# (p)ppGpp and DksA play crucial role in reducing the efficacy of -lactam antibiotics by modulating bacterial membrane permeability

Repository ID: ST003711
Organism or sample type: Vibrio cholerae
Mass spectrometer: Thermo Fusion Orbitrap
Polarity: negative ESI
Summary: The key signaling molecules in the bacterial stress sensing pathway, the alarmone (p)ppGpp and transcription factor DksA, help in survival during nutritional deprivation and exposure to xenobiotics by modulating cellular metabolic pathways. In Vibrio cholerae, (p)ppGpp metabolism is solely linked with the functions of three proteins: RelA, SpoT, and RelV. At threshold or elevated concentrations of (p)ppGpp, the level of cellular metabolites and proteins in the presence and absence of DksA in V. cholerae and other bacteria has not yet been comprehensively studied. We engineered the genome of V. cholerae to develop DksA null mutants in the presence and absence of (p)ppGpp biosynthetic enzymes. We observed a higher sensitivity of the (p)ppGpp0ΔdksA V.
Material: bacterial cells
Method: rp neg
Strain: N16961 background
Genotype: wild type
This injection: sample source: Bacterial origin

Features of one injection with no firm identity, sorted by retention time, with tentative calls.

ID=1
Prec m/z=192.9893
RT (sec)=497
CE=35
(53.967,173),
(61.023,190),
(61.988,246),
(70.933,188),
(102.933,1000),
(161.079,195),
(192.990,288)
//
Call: Likely inorganic or metal-containing ion. A better scan would help confirm this. The spectrum may be mixed.

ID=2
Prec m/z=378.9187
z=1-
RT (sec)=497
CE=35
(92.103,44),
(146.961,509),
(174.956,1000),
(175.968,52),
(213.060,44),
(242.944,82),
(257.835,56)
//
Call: Likely inorganic or metal-containing ion.

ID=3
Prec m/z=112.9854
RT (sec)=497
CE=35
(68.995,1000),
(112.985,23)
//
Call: Likely Trifluoroacetic acid, O=C(O)C(F)(F)F (C2HF3O2, [M-H]-). Likely class: Carboxylic acids and derivatives.
Ranked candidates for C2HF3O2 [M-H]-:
  Trifluoroacetic acid, O=C(O)C(F)(F)F (81%)
  none of these (19%)
Peak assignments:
  68.995 CF3- (loss of CO2)
  112.985 C2F3O2- precursor

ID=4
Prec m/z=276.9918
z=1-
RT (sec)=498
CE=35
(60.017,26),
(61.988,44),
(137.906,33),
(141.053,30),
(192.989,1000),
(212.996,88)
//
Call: C6H4F6NaO4-; most likely C5H4F6O2 as [M-H+HCOONa]-. No structure assigned. This ion alone may not settle the call.
Peak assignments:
  192.989 C5H2F4NaO2- (loss of CH2F2O2)
  212.996 C5H3F5NaO2- (loss of CHFO2)

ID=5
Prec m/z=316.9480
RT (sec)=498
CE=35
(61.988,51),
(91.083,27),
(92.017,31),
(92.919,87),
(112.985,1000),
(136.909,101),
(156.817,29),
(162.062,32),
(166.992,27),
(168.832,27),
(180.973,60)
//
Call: Likely inorganic or metal-containing ion.

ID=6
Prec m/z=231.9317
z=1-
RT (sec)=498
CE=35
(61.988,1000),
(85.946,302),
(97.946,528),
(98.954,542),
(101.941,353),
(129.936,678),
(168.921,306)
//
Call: Likely inorganic or metal-containing ion. A better scan would help confirm this.

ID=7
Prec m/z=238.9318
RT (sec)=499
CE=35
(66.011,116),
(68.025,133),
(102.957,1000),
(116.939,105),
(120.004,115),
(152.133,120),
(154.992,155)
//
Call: Likely inorganic or metal-containing ion. A better scan would help confirm this.

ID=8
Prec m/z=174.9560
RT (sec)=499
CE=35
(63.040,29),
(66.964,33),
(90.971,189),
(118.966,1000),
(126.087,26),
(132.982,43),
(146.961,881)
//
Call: Likely calcium adduct ion: CaC3H3O6-.

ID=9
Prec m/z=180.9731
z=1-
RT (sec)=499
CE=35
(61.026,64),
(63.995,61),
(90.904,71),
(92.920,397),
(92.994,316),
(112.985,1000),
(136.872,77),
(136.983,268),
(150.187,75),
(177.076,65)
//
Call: Likely Trifluoroacetic acid, O=C(O)C(F)(F)F (C2HF3O2, [M-H+HCOONa]-). This ion alone may not settle the call.
Peak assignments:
  112.985 C2F3O2- (loss of CHNaO2)
  136.983 C2HF3NaO2- (loss of CO2)

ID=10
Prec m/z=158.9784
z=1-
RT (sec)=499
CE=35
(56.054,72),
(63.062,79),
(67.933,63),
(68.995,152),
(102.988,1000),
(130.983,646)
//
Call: Likely magnesium adduct ion: MgC3H3O6-. A better scan would help confirm this.

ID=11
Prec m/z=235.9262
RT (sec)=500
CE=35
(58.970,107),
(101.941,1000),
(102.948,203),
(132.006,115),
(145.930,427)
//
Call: Likely inorganic or metal-containing ion.

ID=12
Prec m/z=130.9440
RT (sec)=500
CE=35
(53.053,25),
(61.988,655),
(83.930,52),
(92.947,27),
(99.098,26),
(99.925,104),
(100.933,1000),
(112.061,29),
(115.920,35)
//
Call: Likely inorganic or metal-containing ion.

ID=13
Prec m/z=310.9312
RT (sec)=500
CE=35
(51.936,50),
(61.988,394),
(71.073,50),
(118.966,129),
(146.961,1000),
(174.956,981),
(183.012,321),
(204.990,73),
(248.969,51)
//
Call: Likely inorganic or metal-containing ion.

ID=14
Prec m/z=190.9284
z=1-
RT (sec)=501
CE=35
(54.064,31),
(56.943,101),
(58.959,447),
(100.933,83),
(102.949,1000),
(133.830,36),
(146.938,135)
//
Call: Likely inorganic or metal-containing ion.

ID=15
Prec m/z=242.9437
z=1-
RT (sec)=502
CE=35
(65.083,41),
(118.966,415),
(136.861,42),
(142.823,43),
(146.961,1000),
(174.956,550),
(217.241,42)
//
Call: Likely inorganic or metal-containing ion. A better scan would help confirm this.

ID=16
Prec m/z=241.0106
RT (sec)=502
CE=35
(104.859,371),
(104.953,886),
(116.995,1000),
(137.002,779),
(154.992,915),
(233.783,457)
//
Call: C6H4F7O2-; most likely C6H5F7O2 as [M-H]-. No structure assigned.
Ranked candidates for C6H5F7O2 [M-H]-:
  3-3-FTCA, O=C(O)CCC(F)(F)C(F)(F)C(F)(F)F (21%)
  2,2,3,3,4,4,5-heptafluorohexanoic acid, CC(F)C(F)(F)C(F)(F)C(F)(F)C(=O)O (7%)
  none of these (72%)
Peak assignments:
  116.995 C5F3-
  137.002 C5HF4-
  154.992 C5F5- (loss of CH4F2O2)

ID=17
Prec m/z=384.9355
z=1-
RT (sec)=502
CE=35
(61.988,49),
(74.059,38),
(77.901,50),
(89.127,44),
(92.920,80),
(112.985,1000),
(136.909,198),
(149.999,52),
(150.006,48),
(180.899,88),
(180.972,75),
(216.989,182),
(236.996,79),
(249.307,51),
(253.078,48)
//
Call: Likely inorganic or metal-containing ion.

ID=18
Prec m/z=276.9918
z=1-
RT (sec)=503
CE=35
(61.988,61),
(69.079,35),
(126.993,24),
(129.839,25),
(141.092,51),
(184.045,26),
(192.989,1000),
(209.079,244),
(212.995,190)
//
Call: C6H4F6NaO4-; most likely C5H4F6O2 as [M-H+HCOONa]-. No structure assigned. This ion alone may not settle the call.
Peak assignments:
  192.989 C5H2F4NaO2- (loss of CH2F2O2)
  212.995 C5H3F5NaO2- (loss of CHFO2)

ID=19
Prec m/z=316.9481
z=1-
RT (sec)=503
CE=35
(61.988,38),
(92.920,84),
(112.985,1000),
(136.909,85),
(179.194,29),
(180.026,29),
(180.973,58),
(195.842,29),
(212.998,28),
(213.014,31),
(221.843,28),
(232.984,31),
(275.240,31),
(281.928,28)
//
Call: Likely inorganic or metal-containing ion.

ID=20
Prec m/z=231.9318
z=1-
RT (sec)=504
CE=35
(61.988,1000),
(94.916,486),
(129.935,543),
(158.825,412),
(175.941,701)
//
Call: Likely inorganic or metal-containing ion.

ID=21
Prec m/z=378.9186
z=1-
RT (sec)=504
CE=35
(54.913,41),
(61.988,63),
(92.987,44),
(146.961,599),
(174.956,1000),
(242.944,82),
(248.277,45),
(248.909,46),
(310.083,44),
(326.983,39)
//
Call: Likely inorganic or metal-containing ion.

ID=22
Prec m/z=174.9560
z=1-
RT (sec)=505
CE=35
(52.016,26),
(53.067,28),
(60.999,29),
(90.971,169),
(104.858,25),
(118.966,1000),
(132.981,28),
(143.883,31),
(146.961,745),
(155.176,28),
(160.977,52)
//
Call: Likely calcium adduct ion: CaC3H3O6-.

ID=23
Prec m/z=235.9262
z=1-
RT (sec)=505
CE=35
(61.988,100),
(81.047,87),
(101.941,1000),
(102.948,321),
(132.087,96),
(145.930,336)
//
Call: Likely inorganic or metal-containing ion.

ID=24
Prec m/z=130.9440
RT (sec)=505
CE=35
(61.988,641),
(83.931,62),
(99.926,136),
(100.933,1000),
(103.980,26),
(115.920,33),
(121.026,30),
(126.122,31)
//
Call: Likely inorganic or metal-containing ion.

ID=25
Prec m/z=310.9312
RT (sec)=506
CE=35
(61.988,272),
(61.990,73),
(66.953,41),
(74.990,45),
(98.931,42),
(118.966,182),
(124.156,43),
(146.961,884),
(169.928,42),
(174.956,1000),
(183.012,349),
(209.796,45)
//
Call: Likely inorganic or metal-containing ion.
